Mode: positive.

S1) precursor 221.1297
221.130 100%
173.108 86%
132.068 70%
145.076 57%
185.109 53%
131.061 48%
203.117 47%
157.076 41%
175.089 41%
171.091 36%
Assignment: Tentative composition C12H17N2O2+. Estimated probability 0.73. It comes off at 1.2 min.
Peak assignments: 221.130 C12H17N2O2+ precursor | 203.117 C12H15N2O+ loss of H2O | 185.109 C12H13N2+ loss of 2 H2O | 173.108 C11H13N2+ loss of CH4O2 | 171.091 C11H11N2+ loss of CH6O2 | 157.076 C10H9N2+ loss of C2H8O2 | 145.076 C9H9N2+ loss of C3H8O2 | 131.061 C8H7N2+ loss of C4H10O2

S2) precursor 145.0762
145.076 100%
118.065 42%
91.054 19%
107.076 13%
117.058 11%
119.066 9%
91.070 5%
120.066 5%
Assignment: Ion C9H9N2+, likely [M+H]+ of C9H8N2; structure open. Estimated probability 0.83. It comes off at 1.3 min.
Peak assignments: 145.076 C9H9N2+ precursor | 118.065 C8H8N+ loss of HCN | 91.054 C7H7+ loss of C2H2N2
Candidates for C9H8N2 [M+H]+, with the chance of each: 4-Phenylimidazole, c1ccc(-c2cnc[nH]2)cc1, p=0.16 | 1H-indol-3-ylmethanimine, N=Cc1c[nH]c2ccccc12, p=0.06 | Benzodiazepine, C1=Cc2ccccc2NN=C1, p=0.03 | not listed, p=0.75

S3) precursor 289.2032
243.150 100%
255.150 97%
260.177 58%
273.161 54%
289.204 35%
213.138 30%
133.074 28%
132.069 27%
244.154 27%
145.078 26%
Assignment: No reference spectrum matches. Formula candidates: C16H25N4O+ (score 0.15, explains 52%). It comes off at 2.6 min.

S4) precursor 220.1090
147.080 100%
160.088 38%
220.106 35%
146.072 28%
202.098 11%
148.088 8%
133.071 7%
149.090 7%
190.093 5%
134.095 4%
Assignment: Tentative composition C11H14N3O2+. Estimated probability 0.59. It comes off at 0.7 min.
Peak assignments: 220.106 C11H14N3O2+ precursor | 202.098 C11H12N3O+ loss of H2O | 160.088 C9H10N3+ loss of C2H4O2 | 148.088 C8H10N3+ loss of C3H4O2 | 147.080 C10H11O+ loss of CH3N3O | 134.095 C9H12N+ loss of C2H2N2O2

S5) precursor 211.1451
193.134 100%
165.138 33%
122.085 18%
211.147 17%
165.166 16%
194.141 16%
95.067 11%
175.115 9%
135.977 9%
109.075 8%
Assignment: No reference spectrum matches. Formula candidates: C11H19N2O2+ (score 0.21, explains 39%). It comes off at 2.5 min.

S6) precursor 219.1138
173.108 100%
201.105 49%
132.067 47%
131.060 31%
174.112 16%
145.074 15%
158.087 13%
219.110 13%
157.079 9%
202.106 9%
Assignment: Ion C12H15N2O2+, likely [M+H]+ of C12H14N2O2; structure open. A better scan would help confirm this. Estimated probability 0.81. It comes off at 2.1 min.
Peak assignments: 173.108 C11H13N2+ loss of CH2O2 | 131.060 C8H7N2+ loss of C4H8O2

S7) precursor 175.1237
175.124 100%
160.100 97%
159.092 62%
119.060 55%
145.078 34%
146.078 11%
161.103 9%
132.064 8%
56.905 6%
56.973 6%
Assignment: Ion C11H15N2+, likely [M+H]+ of C11H14N2; structure open. A better scan would help confirm this. Estimated probability 0.77. It comes off at 2.4 min.
Peak assignments: 175.124 C11H15N2+ precursor | 159.092 C10H11N2+ loss of CH4 | 119.060 C7H7N2+ loss of C4H8
Candidates for C11H14N2 [M+H]+, with the chance of each: 2-tert-butyl-1H-benzimidazole, CC(C)(C)c1nc2ccccc2[nH]1, p=0.27 | 2-tert-butyl-1H-pyrrolo[2,3-b]pyridine, CC(C)(C)c1cc2cccnc2[nH]1, p=0.03 | not listed, p=0.70

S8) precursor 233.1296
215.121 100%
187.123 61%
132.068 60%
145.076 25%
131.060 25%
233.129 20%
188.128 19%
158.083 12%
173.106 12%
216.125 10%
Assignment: Tentative composition C13H17N2O2+. A better scan would help confirm this. Estimated probability 0.89. It comes off at 2.8 min.
Peak assignments: 233.129 C13H17N2O2+ precursor | 187.123 C12H15N2+ loss of CH2O2 | 173.106 C11H13N2+ loss of C2H4O2 | 145.076 C9H9N2+ loss of C4H8O2 | 131.060 C8H7N2+

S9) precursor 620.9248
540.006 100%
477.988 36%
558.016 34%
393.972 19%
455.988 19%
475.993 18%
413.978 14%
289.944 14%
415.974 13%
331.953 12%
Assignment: Reads as inorganic or metal-containing ion. Estimated probability 0.80. It comes off at 2.6 min.

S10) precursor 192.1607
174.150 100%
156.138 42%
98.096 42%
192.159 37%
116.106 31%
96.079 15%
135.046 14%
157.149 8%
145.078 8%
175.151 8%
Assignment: [M+H]+ of C9H21NO3; best candidate, uncertain: Triisopropanolamine, CC(O)CN(CC(C)O)CC(C)O. Estimated probability 0.61. It comes off at 0.4 min.
Peak assignments: 192.159 C9H22NO3+ precursor | 174.150 C9H20NO2+ loss of H2O | 156.138 C9H18NO+ loss of 2 H2O | 116.106 C6H14NO+ loss of C3H8O2 | 98.096 C6H12N+ loss of C3H10O3
Candidates for C9H21NO3 [M+H]+, with the chance of each: Triisopropanolamine, CC(O)CN(CC(C)O)CC(C)O, p=0.61 | not listed, p=0.39

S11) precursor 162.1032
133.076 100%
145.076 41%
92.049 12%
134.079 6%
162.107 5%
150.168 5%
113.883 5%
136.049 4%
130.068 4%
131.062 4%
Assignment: [M+H]+ of C9H11N3; best candidate, uncertain: 2-(1H-benzimidazol-2-yl)ethanamine, NCCc1nc2ccccc2[nH]1. A better scan would help confirm this. Estimated probability 0.58. It comes off at 0.5 min.
Peak assignments: 145.076 C9H9N2+ loss of NH3 | 133.076 C8H9N2+ loss of CH3N | 131.062 C8H7N2+ loss of CH5N | 92.049 C6H6N+ loss of C3H6N2
Candidates for C9H11N3 [M+H]+, with the chance of each: 2-(1H-benzimidazol-2-yl)ethanamine, NCCc1nc2ccccc2[nH]1, p=0.58 | not listed, p=0.42

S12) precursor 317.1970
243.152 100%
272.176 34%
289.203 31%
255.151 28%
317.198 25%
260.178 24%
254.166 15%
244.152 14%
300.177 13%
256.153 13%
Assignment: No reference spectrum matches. No confident formula. Neutral losses: CO to 289.203, CH3NO to 272.176. It comes off at 2.9 min.

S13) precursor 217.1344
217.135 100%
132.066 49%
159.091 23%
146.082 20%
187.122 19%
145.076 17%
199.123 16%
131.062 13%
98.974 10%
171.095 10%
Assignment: Tentative composition C13H17N2O+. A better scan would help confirm this. It comes off at 1.9 min.

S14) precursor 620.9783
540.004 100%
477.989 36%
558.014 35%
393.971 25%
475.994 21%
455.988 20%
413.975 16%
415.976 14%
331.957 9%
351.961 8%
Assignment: Reads as inorganic or metal-containing ion. Estimated probability 0.80. It comes off at 2.1 min.

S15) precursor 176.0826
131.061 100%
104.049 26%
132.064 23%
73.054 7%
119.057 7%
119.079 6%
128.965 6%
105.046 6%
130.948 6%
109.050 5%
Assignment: Ion C9H10N3O+, likely [M+H]+ of C9H9N3O; structure open. A better scan would help confirm this. Estimated probability 0.92. It comes off at 0.6 min.
Peak assignments: 131.061 C8H7N2+ loss of CH3NO | 105.046 C6H5N2+ loss of C3H5NO | 104.049 C7H6N+ loss of C2H4N2O
Candidates for C9H9N3O [M+H]+, with the chance of each: N-(1H-benzimidazol-2-ylmethyl)formamide, O=CNCc1nc2ccccc2[nH]1, p=0.41 | N-(2H-quinazolin-3-yl)formamide, O=CNN1C=c2ccccc2=NC1, p=0.04 | not listed, p=0.55

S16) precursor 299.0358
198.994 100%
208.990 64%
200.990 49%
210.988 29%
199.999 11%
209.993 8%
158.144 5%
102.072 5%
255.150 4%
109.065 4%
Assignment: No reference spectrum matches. No confident formula. It comes off at 0.6 min.

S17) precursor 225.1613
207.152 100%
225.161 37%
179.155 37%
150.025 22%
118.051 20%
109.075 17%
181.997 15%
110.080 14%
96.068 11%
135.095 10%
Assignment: Ion formula C12H21N2O2+; adduct and structure open. A better scan would help confirm this. It comes off at 2.9 min.

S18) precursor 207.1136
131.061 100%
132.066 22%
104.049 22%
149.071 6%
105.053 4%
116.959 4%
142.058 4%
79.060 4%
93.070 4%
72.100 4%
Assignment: Tentative composition C11H15N2O2+. Estimated probability 0.68. It comes off at 1.6 min.
Peak assignments: 149.071 C8H9N2O+ loss of C3H6O | 131.061 C8H7N2+ loss of C3H8O2 | 104.049 C7H6N+

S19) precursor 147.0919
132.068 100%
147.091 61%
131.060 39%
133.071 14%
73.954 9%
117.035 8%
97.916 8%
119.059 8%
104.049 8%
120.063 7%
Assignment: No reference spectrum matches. Formula candidates: C9H11N2+ (score 0.63, explains 45%). The first would be C9H10N2 as [M+H]+. Under C9H11N2+: assigned ions: 131.060 C8H7N2+, 119.059 C7H7N2+, 104.049 C7H6N+. It comes off at 1.0 min.

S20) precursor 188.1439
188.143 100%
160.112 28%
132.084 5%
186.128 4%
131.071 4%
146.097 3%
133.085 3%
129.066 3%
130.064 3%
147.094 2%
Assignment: Tentative composition C13H18N+. Estimated probability 0.62. It comes off at 3.1 min.
Peak assignments: 188.143 C13H18N+ precursor | 160.112 C11H14N+ loss of C2H4 | 146.097 C10H12N+ loss of C3H6 | 130.064 C9H8N+ loss of C4H10
Candidates for C13H17N [M+H]+, with the chance of each: 2-butan-2-yl-1,2-dihydroquinoline, CCC(C)C1C=Cc2ccccc2N1, p=0.09 | 1,2,3,4,5,6,7,8-octahydroacridine, c1c2c(nc3c1CCCC3)CCCC2, p=0.08 | 7-methyl-1-azatricyclo[7.3.1.05,13]trideca-5,7,9(13)-triene, Cc1cc2c3c(c1)CCCN3CCC2, p=0.06 | not listed, p=0.77

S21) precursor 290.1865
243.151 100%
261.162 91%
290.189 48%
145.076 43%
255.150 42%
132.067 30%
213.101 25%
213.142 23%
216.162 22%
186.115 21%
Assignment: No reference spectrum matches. Formula candidates: C14H29NO3P+ (score 0.64, explains 75%); C16H24N3O2+ (score 0.30, explains 67%). The first would be C14H28NO3P as [M+H]+. Neutral losses: H2O + NH3 to 255.150. It comes off at 3.1 min.

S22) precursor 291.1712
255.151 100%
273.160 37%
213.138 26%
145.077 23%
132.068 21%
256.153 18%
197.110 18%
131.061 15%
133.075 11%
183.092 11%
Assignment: Ion C16H23N2O3+, likely [M+H]+ of C16H22N2O3; structure open. Estimated probability 0.86. It comes off at 2.7 min.
Peak assignments: 273.160 C16H21N2O2+ loss of H2O | 255.151 C16H19N2O+ loss of 2 H2O | 213.138 C14H17N2+ loss of C2H6O3 | 197.110 C13H13N2+ loss of C3H10O3 | 145.077 C9H9N2+ | 133.075 C8H9N2+ | 131.061 C8H7N2+

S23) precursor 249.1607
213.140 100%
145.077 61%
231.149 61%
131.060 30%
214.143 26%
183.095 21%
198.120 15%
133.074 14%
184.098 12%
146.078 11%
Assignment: Tentative composition C14H21N2O2+. This ion alone may not settle the call. Estimated probability 0.52. It comes off at 2.6 min.
Peak assignments: 231.149 C14H19N2O+ loss of H2O | 213.140 C14H17N2+ loss of 2 H2O | 145.077 C9H9N2+ | 133.074 C8H9N2+ | 131.060 C8H7N2+

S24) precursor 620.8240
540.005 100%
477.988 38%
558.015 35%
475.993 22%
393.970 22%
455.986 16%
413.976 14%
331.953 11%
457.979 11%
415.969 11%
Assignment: Reads as inorganic or metal-containing ion. Estimated probability 0.80. It comes off at 0.8 min.

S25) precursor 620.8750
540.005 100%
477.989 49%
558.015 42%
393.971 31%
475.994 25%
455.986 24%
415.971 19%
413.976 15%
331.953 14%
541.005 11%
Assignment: Reads as inorganic or metal-containing ion. Estimated probability 0.80. It comes off at 1.3 min.

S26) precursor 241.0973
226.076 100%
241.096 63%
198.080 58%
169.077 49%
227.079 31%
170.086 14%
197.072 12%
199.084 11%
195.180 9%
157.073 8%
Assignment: Ion C14H13N2O2+, likely [M+H]+ of C14H12N2O2; structure open. A better scan would help confirm this. Estimated probability 0.74. It comes off at 3.3 min.
Peak assignments: 241.096 C14H13N2O2+ precursor | 197.072 C12H9N2O+ loss of C2H4O | 169.077 C11H9N2+ loss of C3H4O2

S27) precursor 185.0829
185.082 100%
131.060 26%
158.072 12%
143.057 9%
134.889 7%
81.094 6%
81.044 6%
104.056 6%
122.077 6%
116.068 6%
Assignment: Tentative composition C10H9N4+. A better scan would help confirm this. It comes off at 1.8 min.

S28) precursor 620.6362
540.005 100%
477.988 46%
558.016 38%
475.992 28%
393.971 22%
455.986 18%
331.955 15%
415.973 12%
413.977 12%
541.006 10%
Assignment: Reads as inorganic or metal-containing ion. A better scan would help confirm this. Estimated probability 0.74. It comes off at 0.8 min.

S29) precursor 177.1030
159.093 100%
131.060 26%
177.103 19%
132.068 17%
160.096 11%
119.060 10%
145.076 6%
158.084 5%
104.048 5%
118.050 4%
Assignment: Ion C10H13N2O+, likely [M+H]+ of C10H12N2O; structure open. A better scan would help confirm this. Estimated probability 0.70. It comes off at 0.8 min.
Peak assignments: 177.103 C10H13N2O+ precursor | 159.093 C10H11N2+ loss of H2O | 145.076 C9H9N2+ loss of CH4O | 131.060 C8H7N2+ loss of C2H6O | 119.060 C7H7N2+ loss of C3H6O | 104.048 C7H6N+ loss of C3H7NO
Candidates for C10H12N2O [M+H]+, with the chance of each: 3-(1H-benzimidazol-2-yl)propan-1-ol, OCCCc1nc2ccccc2[nH]1, p=0.28 | not listed, p=0.72

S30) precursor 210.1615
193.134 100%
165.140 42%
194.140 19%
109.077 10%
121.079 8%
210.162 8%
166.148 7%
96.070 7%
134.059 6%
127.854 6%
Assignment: Ion C11H20N3O+, likely [M+H]+ of C11H19N3O; structure open. A better scan would help confirm this. Estimated probability 0.78. It comes off at 1.0 min.
Peak assignments: 210.162 C11H20N3O+ precursor | 193.134 C11H17N2O+ loss of NH3 | 165.140 C10H17N2+ loss of CH3NO | 109.077 C6H9N2+

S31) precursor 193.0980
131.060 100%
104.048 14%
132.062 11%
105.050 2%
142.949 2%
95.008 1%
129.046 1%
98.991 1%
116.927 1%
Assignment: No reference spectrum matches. Formula candidates: C10H13N2O2+ (score 0.30, explains 62%). It comes off at 0.9 min.

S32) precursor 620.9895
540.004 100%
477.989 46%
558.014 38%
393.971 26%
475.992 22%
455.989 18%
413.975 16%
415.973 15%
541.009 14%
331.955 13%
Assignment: Reads as inorganic or metal-containing ion. Estimated probability 0.80. It comes off at 2.5 min.

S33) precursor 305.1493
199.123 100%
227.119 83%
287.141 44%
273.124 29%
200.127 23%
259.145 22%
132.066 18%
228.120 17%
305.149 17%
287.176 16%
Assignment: Ion C16H21N2O4+, likely [M+H]+ of C16H20N2O4; structure open. Estimated probability 0.76. It comes off at 3.2 min.
Peak assignments: 305.149 C16H21N2O4+ precursor | 287.141 C16H19N2O3+ loss of H2O | 273.124 C15H17N2O3+ loss of CH4O | 259.145 C15H19N2O2+ loss of CH2O2 | 227.119 C14H15N2O+ loss of C2H6O3 | 199.123 C13H15N2+ | 132.066 C5H10NO3+

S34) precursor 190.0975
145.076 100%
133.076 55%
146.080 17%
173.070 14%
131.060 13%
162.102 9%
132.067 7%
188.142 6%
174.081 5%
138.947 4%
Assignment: Ion C10H12N3O+, likely [M+H]+ of C10H11N3O; structure open. Estimated probability 0.84. It comes off at 0.7 min.
Peak assignments: 173.070 C10H9N2O+ loss of NH3 | 162.102 C9H12N3+ loss of CO | 145.076 C9H9N2+ loss of CH3NO | 133.076 C8H9N2+ loss of C2H3NO | 131.060 C8H7N2+ loss of C2H5NO

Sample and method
Mass spectrometer: impact
Extract: carbon solid-phase filter
Method: injection 20 uL
Material: sea surface water
Dataset: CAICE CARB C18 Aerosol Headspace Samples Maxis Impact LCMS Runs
